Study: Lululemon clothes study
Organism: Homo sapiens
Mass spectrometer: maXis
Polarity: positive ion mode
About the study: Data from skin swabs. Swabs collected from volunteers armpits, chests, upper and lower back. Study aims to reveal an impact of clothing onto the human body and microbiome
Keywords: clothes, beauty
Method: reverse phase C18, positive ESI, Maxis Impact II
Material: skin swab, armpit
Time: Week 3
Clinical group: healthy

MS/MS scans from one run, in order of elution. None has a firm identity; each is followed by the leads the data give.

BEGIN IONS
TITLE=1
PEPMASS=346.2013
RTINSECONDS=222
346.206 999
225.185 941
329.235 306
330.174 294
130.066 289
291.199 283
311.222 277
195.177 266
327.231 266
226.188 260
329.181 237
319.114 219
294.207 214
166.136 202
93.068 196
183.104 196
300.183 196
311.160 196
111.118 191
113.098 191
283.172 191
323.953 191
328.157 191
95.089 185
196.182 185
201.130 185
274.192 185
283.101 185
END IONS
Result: Ion formula probably C20H28NO4+. The call may need more than this one scan. Much of the strong signal is not assigned to this ion.

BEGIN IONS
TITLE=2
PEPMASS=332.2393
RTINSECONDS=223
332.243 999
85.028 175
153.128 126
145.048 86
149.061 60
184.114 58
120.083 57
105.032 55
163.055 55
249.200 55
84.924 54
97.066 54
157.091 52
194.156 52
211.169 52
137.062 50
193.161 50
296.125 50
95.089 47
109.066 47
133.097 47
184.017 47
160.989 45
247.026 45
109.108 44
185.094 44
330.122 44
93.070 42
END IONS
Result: Ion formula probably C17H34NO5+. A better scan would help confirm this.

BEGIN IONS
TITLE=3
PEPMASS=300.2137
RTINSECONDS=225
300.217 999 C16H30NO4+ (precursor)
241.143 319 C13H21O4+
85.028 137 C4H5O2+
157.120 82
139.110 75 C9H15O+
147.080 47 C10H11O+
242.146 40
151.038 35 C8H7O3+
143.112 34
105.058 33
280.134 31
121.098 31
179.144 31 C12H19O+
247.131 31
99.040 30
87.044 28 C4H7O2+
135.129 28
243.145 28
267.139 28
93.068 27 C7H9+
224.028 27
140.114 26
199.079 26
242.980 26
144.088 25
254.151 25
258.115 25
130.041 24
END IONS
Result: Ion formula probably C16H30NO4+. A better scan would help confirm this. Estimated probability 0.81.

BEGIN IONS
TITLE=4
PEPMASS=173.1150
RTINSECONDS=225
155.107 999 C9H15O2+
156.112 475
95.087 221 C7H11+
91.054 172 C7H7+
137.096 163 C9H13O+
127.072 158
155.081 131
109.098 118
137.076 104
93.072 90
108.091 90
94.074 86
156.201 59
END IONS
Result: Ion C9H17O3+, likely [M+H]+ of C9H16O3; structure open. A better scan would help confirm this. Estimated probability 0.81.
Possible structures for C9H16O3 [M+H]+ (probability): 4-oxononanoic acid, CCCCCC(=O)CCC(=O)O (0.16) | 6-(2-hydroxybutyl)oxan-2-one, CCC(O)CC1CCCC(=O)O1 (0.05) | other (0.79)

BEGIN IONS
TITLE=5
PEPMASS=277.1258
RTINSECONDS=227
157.049 999 C7H9O4+
203.092 497 C9H15O5+
204.095 136
158.052 111
133.051 110 C5H9O4+
213.078 83 C10H13O5+
115.038 82 C5H7O3+
129.020 70 C5H5O4+
111.011 59
112.918 56
167.077 56
205.095 48
105.021 47
236.140 47
111.114 45
155.972 44
139.004 41
184.076 40
185.039 37
203.149 37
91.054 35
183.116 34
185.083 34
216.981 34
139.020 32
157.013 31
259.156 31
END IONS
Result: [M+H]+ of C12H20O7, probably Triethyl citrate, CCOC(=O)CC(O)(CC(=O)OCC)C(=O)OCC. Estimated probability 0.73.
Possible structures for C12H20O7 [M+H]+ (probability): Triethyl citrate, CCOC(=O)CC(O)(CC(=O)OCC)C(=O)OCC (0.73) | diethyl 3-hydroxy-3-(2-methoxyacetyl)pentanedioate, CCOC(=O)CC(O)(CC(=O)OCC)C(=O)COC (0.05) | other (0.22)

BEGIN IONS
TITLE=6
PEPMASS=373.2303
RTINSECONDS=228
373.233 999 C18H33N2O6+ (precursor)
226.179 872 C13H24NO2+
355.222 581 C18H31N2O5+
337.208 561
129.066 534 C5H9N2O2+
130.050 424 C5H8NO3+
147.079 304 C10H11O+
244.188 304 C13H26NO3+
356.224 209
245.172 175 C13H25O4+
131.060 144 C8H7N2+
84.043 133 C4H6NO+
355.298 133
355.114 123
338.204 120
339.218 116
275.120 113
104.105 110 C5H14NO+
123.116 110 C9H15+
130.073 110
163.149 110 C12H19+
338.213 110
121.100 106 C9H13+
251.071 106
111.080 103 C7H11O+
139.074 103 C8H11O2+
227.115 103
103.051 99 C3H7N2O2+
END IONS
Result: Ion formula probably C18H33N2O6+. Estimated probability 0.61.

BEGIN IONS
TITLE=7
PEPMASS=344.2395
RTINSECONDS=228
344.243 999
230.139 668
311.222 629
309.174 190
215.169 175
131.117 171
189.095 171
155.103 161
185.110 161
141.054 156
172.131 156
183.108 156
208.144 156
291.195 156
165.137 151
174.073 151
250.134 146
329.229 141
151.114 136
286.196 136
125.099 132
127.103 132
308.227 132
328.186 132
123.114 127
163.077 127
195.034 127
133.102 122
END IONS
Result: Ion formula probably C18H34NO5+. A better scan would help confirm this.

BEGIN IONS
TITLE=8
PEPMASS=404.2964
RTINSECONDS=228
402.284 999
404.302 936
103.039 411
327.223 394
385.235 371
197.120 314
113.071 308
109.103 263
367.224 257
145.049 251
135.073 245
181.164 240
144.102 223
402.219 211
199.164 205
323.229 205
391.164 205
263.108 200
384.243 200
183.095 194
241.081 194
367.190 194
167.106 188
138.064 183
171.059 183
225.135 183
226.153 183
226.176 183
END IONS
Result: By mass alone: 109.103 C8H13+.

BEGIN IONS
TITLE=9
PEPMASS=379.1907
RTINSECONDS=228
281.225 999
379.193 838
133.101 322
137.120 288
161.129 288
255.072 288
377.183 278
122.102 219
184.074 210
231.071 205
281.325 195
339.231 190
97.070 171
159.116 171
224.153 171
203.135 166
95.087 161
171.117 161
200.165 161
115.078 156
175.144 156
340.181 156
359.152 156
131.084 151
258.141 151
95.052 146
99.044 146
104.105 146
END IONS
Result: By mass alone: 104.105 C5H14NO+, 95.087 C7H11+.

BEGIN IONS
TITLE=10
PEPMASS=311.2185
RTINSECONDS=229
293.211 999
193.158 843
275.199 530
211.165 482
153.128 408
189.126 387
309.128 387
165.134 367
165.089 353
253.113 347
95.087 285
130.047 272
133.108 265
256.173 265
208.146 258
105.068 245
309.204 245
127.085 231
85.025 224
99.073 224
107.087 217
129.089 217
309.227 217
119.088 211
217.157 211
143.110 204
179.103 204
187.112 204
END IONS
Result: Ion formula probably C18H31O4+. A better scan would help confirm this.

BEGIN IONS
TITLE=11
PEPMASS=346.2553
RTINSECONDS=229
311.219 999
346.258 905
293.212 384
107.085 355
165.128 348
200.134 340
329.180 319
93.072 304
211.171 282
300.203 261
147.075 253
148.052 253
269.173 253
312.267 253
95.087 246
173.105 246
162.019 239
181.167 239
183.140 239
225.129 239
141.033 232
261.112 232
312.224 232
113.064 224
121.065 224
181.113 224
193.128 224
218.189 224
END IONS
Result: The ion is C18H36NO5+. A better scan would help confirm this.

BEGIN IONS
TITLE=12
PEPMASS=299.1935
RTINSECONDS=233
299.195 999 C15H27N2O4+ (precursor)
130.050 670 C5H8NO3+
147.075 498 C5H11N2O3+
129.065 179 C5H9N2O2+
131.052 134
153.127 127 C10H17O+
97.066 121 C6H9O+
125.129 116
254.179 88
158.056 86
221.151 81 C9H21N2O4+
253.195 81
172.076 79
209.110 76
84.044 74 C4H6NO+
282.123 74
102.069 72
170.157 72
188.080 72
107.051 67
120.031 67 C3H6NO4+
151.114 67
154.159 67 C10H20N+
252.138 67
282.170 67 C15H24NO4+
158.078 65
209.049 65
113.042 63
END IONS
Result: Ion formula probably C15H27N2O4+. Likely class: Carboxylic acids and derivatives. Estimated probability 0.57.

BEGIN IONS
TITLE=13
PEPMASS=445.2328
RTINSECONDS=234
445.237 999 C21H37N2O6S+ (precursor)
267.195 428 C16H27O3+
428.212 191 C21H34NO6S+
103.077 153
231.172 149
442.302 144
165.127 131 C11H17O+
249.184 131 C16H25O2+
165.091 113 C10H13O2+
99.080 102 C6H11O+
291.193 100
151.112 98 C10H15O+
162.024 96 C5H8NO3S+
307.189 96
268.197 82
175.112 80 C12H15O+
429.232 80
325.187 71 C18H29O3S+
155.105 67 C9H15O2+
250.184 67 C12H28NO2S+
149.098 65 C7H17OS+
221.137 64
289.178 64
352.200 64
408.239 64
341.217 60 C19H33O3S+
387.231 60 C19H35N2O4S+
94.073 58
END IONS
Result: Ion C21H37N2O6S+, likely [M+H]+ of C21H36N2O6S; structure open. A better scan would help confirm this. Estimated probability 0.71.

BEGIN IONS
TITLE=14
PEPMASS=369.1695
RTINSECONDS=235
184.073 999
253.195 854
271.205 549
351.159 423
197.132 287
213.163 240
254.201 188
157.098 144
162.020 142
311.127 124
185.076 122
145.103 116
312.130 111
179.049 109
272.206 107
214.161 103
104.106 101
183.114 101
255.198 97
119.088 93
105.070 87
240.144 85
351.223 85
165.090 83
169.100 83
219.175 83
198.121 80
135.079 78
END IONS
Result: Precursor loses H2O to 351.159. By mass alone: 104.106 C5H14NO+.

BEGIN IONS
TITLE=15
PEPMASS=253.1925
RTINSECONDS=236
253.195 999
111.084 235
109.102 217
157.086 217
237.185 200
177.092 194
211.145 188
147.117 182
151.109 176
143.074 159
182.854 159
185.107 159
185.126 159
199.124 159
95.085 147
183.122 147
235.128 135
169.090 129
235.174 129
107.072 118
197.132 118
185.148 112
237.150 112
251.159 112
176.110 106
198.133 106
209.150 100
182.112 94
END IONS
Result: Ion formula probably C19H25+. Another ion of the same compound would help confirm this. Much of the strong signal is not assigned to this ion.

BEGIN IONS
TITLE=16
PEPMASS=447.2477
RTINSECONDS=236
447.252 999 C21H39N2O6S+ (precursor)
251.199 575
269.210 465 C16H29O3+
179.046 313 C8H7N2O3+
99.080 249 C6H11O+
233.190 140 C16H25O+
135.116 137 C10H15+
153.123 119
169.122 119 C10H17O2+
252.200 119
91.055 117 C7H7+
270.214 117
445.281 117
162.022 114 C5H8NO3S+
122.104 112
445.309 109
115.994 102
355.216 94 C16H35O6S+
137.101 92
133.103 89 C10H13+
159.092 89 C10H11N2+
344.218 89
429.171 89
430.219 89
167.144 86 C11H19O+
181.044 84
293.174 84
445.224 84
END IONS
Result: Ion C21H39N2O6S+, likely [M+H]+ of C21H38N2O6S; structure open. Likely class: Carboxylic acids and derivatives. A better scan would help confirm this. Estimated probability 0.82.

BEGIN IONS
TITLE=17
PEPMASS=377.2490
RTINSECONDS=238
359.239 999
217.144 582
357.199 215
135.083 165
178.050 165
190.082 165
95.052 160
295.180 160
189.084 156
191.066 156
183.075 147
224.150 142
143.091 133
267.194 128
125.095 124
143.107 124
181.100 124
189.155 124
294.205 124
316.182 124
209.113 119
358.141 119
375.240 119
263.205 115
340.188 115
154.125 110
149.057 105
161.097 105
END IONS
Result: Ion formula probably C19H37O7+. A better scan would help confirm this.

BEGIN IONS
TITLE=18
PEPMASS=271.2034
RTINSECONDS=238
271.206 999 C19H27O+ (precursor)
253.195 504 C19H25+
213.164 128 C16H21+
175.145 83
197.131 83 C15H17+
121.104 77
171.118 75 C13H15+
97.065 74 C6H9O+
227.178 69 C17H23+
147.119 67 C11H15+
159.118 65 C12H15+
211.146 61 C16H19+
135.118 54 C10H15+
161.135 53
189.124 52
173.132 52 C13H17+
93.069 49 C7H9+
131.084 47 C10H11+
254.199 45
145.103 42
161.094 41
107.086 41 C8H11+
185.129 40
243.213 40 C18H27+
143.082 39
238.177 39
105.070 38 C8H9+
157.100 38 C12H13+
END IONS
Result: Ion C19H27O+, likely [M+H]+ of C19H26O; structure open. Estimated probability 0.79.

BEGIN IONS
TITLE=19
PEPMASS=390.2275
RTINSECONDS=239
390.231 999 C19H36NO5S+ (precursor)
251.198 662 C16H27O2+
269.209 451 C16H29O3+
99.080 255 C6H11O+
270.215 191
233.192 162
252.205 160
122.025 111 C6H4NO2+
215.183 106 C13H27S+
135.114 94
167.143 92 C11H19O+
169.119 89
373.210 64
119.086 59 C9H11+
216.184 55
372.114 51
91.054 47 C7H7+
153.128 47 C10H17O+
109.057 46
151.094 46
253.204 46
372.224 46 C19H34NO4S+
154.135 45
211.151 45 C13H23S+
257.076 45
205.189 44
149.096 42 C10H13O+
216.163 42
END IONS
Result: Ion C19H36NO5S+, likely [M+H]+ of C19H35NO5S; structure open. A better scan would help confirm this. Estimated probability 0.84.
